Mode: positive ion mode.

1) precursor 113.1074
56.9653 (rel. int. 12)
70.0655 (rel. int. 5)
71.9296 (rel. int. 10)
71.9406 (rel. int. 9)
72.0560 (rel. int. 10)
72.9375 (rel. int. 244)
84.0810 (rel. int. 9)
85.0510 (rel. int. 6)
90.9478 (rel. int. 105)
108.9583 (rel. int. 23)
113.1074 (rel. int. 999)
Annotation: Likely inorganic or metal-containing ion. Retention 0.3 min.

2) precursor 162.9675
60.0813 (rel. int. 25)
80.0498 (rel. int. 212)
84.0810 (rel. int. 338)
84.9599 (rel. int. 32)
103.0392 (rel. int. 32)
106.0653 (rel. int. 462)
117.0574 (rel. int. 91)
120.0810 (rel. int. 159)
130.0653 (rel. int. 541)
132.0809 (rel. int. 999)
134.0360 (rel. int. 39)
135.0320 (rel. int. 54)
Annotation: Formula: undetermined. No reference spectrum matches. Retention 0.3 min.

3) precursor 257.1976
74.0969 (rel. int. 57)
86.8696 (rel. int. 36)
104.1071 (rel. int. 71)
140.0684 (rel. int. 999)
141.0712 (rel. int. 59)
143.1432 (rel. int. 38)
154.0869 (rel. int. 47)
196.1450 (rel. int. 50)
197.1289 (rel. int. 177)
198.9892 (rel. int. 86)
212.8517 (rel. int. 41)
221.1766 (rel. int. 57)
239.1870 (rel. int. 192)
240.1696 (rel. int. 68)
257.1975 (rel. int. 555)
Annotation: Precursor loses H2O to 239.1870. Fragments with one fitting formula: 104.1071 C5H14NO+, 74.0969 C4H12N+. Formula: undetermined. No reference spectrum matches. Retention 0.3 min.

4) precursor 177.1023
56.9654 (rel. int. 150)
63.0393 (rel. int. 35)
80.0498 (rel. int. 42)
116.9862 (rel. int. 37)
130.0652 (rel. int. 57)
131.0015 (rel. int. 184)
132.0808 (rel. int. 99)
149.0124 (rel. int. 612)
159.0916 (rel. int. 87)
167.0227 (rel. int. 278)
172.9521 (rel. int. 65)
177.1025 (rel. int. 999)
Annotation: Best ion formula, uncertain: C10H13N2O+. This ion alone may not settle the call. Much of the strong signal is not assigned to this ion. Retention 0.4 min.

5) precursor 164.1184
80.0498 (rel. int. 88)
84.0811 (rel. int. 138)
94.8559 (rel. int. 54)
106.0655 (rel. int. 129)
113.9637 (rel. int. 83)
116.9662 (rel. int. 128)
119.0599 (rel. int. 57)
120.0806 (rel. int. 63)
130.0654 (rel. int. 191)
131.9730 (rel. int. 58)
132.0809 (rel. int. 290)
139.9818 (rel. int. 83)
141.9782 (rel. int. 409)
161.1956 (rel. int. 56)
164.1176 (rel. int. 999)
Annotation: Best ion formula, uncertain: C9H14N3+. Retention 0.6 min.

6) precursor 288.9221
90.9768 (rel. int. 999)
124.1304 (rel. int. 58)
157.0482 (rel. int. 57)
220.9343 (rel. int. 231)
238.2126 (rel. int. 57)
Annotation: Likely inorganic or metal-containing ion. Retention 1.1 min.

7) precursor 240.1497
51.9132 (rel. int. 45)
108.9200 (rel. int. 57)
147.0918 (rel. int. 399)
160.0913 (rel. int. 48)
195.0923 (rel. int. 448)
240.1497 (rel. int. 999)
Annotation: C15H18N3+; most likely C15H17N3 as [M+H]+. No structure assigned. Retention 3.2 min.
Possible structures for C15H17N3 [M+H]+ (probability): 1,1-dimethyl-2,3-diphenylguanidine, CN(C)C(=Nc1ccccc1)Nc1ccccc1: 16% | CN(C)CC1CC1c1c[nH]c2ccc(C#N)cc12: 8% | other: 76%
Peaks: 147.0918 C9H11N2+ (C6H7N lost) | 195.0923 C13H11N2+ (C2H7N lost) | 240.1497 precursor

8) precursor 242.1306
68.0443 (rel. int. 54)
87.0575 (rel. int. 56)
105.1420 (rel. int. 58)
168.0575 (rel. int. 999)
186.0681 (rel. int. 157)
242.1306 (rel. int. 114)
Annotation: [M+H]+ of C13H20ClNO, probably threo-Dihydrobupropion, CC(NC(C)(C)C)C(O)c1cccc(Cl)c1. Class: Benzene and substituted derivatives. Retention 3.3 min.
Possible structures for C13H20ClNO [M+H]+ (probability): threo-Dihydrobupropion, CC(NC(C)(C)C)C(O)c1cccc(Cl)c1: 90% | other: 10%
Peaks: 168.0575 C9H11ClN+ (C4H10O lost) | 186.0681 C9H13ClNO+ (piece *NC(C)C(O)c1cccc(Cl)c1) | 242.1306 precursor

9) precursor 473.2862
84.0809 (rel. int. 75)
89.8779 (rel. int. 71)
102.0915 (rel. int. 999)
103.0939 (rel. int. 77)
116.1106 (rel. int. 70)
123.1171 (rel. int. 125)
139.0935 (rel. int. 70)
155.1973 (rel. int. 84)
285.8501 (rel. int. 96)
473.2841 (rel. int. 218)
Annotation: Fragments with one fitting formula: 123.1171 C9H15+, 102.0915 C5H12NO+, 84.0809 C5H10N+. Ranked ion formulas (unconfirmed): C23H41N2O8+ 0.33. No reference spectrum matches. Retention 3.5 min.

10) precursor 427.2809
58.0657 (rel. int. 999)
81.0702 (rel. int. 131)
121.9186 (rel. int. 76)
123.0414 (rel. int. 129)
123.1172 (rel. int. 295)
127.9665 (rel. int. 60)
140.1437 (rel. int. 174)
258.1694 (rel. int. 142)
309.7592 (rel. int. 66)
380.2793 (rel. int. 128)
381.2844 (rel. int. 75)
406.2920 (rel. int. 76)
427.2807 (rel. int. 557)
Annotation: C22H39N2O6+; most likely C22H38N2O6 as [M+H]+. No structure assigned. Retention 4.5 min.
Peaks: 58.0657 C3H8N+ | 81.0702 C6H9+ | 123.1172 C9H15+ | 140.1437 C9H18N+ | 427.2807 precursor

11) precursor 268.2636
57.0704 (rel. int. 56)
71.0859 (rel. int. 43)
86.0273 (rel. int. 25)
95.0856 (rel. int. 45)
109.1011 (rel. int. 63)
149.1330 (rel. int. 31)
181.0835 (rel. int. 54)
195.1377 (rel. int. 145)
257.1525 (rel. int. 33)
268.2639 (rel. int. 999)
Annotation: Best ion formula, uncertain: C17H34NO+. This ion alone may not settle the call. Retention 5.6 min.

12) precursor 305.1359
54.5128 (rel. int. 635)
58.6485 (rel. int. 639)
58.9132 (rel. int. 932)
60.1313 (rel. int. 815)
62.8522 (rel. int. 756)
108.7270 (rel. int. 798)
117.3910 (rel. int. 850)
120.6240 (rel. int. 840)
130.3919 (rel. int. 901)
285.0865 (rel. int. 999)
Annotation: Composition C15H22NaO5+; not identified further. This scan alone may not settle the call. Much of the strong signal is not assigned to this ion. Retention 5.9 min.

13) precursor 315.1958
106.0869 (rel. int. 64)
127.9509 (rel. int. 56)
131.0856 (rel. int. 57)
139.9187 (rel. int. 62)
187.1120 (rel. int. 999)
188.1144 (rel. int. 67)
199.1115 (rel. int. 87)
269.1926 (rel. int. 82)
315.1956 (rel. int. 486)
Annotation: Tentatively CC(C)c1ccc2c(c1)C(=O)CC1C(C)(C(=O)O)CCCC21C (C20H26O3, [M+H]+). Class: Prenol lipids. Retention 6.0 min.
Possible structures for C20H26O3 [M+H]+ (probability): CC(C)c1ccc2c(c1)C(=O)CC1C(C)(C(=O)O)CCCC21C: 66% | CC(C)c1ccc2c(c1)C(=O)CC1C(C)(C)CCCC21C(=O)O: 6% | CC(C)c1ccc2c(c1)C(=O)CC1C(C)(OC=O)CCCC21C: 5% | CC(C)c1ccc2c(c1)CC(=O)C1C(C)(C(=O)O)CCCC21C: 4% | CC(C)c1ccc2c(c1)C(=O)CC1(C)C(C(=O)O)CCCC21C: 4% | other: 15%
Peaks: 131.0856 C10H11+ (C10H16O3 lost) | 187.1120 C13H15O+ (C7H12O2 lost) | 199.1115 C14H15O+ (C6H12O2 lost) | 315.1956 precursor

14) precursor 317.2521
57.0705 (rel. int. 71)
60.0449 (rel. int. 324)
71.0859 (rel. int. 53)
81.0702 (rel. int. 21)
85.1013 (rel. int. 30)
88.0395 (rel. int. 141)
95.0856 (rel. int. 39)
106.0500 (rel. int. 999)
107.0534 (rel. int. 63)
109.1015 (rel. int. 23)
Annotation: Composition C17H34NO4+; not identified further. Class: Carboxylic acids and derivatives. What was isolated is the M+1 isotope of that ion. Retention 6.2 min.

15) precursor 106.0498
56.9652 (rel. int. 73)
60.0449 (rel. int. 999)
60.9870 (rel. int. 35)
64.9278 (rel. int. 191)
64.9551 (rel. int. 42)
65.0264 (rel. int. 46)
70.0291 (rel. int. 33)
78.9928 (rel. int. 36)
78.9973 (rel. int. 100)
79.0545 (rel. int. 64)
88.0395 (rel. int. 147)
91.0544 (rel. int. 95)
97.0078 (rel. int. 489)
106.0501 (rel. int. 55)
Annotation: Best ion formula, uncertain: C3H8NO3+. The call may need more than this one scan. Retention 6.2 min.
Possible structures for C3H7NO3 [M+H]+ (probability): SERINE, NC(CO)C(=O)O: 29% | other: 71%
Peaks: 60.0449 C2H6NO+ (CH2O2 lost) | 88.0395 C3H6NO2+ (H2O lost) | 106.0501 precursor

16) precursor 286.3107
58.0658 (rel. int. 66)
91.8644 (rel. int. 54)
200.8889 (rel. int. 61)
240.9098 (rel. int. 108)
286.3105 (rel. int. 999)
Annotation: Composition C18H40NO+; not identified further. This scan alone may not settle the call. Retention 6.5 min.

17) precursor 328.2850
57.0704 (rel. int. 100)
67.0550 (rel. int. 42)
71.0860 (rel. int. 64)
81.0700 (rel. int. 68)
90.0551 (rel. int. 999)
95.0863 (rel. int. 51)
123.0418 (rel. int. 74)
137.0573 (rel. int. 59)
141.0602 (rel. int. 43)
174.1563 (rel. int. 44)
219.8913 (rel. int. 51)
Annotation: Tentatively Ala-C16:0, CCCCCCCCCCCCCCCC(=O)NC(C)C(=O)O or a related isomer (C19H37NO3, [M+H]+). Class: Carboxylic acids and derivatives. Retention 7.5 min.
Possible structures for C19H37NO3 [M+H]+ (probability): Ala-C16:0, CCCCCCCCCCCCCCCC(=O)NC(C)C(=O)O: 57% | 2-[hexadecanoyl(methyl)amino]acetic acid, CCCCCCCCCCCCCCCC(=O)N(C)CC(=O)O: 11% | other: 32%
Peaks: 57.0704 C4H9+ | 67.0550 C5H7+ | 71.0860 C5H11+ | 81.0700 C6H9+ | 90.0551 C3H8NO2+ | 95.0863 C7H11+

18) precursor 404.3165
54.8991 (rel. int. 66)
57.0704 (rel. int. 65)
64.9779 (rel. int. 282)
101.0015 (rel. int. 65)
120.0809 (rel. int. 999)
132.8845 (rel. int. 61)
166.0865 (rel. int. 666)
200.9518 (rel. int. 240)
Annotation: Likely Phe-C16:0, CCCCCCCCCCCCCCCC(=O)NC(Cc1ccccc1)C(=O)O or a close isomer (C25H41NO3, [M+H]+). Class: Carboxylic acids and derivatives. Retention 8.0 min.
Possible structures for C25H41NO3 [M+H]+ (probability): Phe-C16:0, CCCCCCCCCCCCCCCC(=O)NC(Cc1ccccc1)C(=O)O: 80% | other: 20%
Peaks: 57.0704 C4H9+ | 120.0809 C8H10N+ | 166.0865 C9H12NO2+

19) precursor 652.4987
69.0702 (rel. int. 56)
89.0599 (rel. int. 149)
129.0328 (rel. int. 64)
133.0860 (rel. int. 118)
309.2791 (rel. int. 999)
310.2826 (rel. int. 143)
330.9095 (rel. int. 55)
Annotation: Tentatively CCCCCCCCC=CCCCCCCCC(=O)OCCOCCOCCOCCOCCOCCOCCOCCO or a related isomer (C34H66O10, [M+NH4]+). Class: Fatty Acyls. Retention 8.2 min.
Possible structures for C34H66O10 [M+NH4]+ (probability): CCCCCCCCC=CCCCCCCCC(=O)OCCOCCOCCOCCOCCOCCOCCOCCO: 58% | other: 42%
Peaks: 69.0702 C5H9+ | 129.0328 C9H5O+ | 309.2791 C20H37O2+

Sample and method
MS platform: Q Exactive
Study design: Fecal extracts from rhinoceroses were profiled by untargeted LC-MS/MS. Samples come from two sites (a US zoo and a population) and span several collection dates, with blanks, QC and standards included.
Run type: blank
Method: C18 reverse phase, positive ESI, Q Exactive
Data set: SD Zoo - Rhino fecal samples 2019
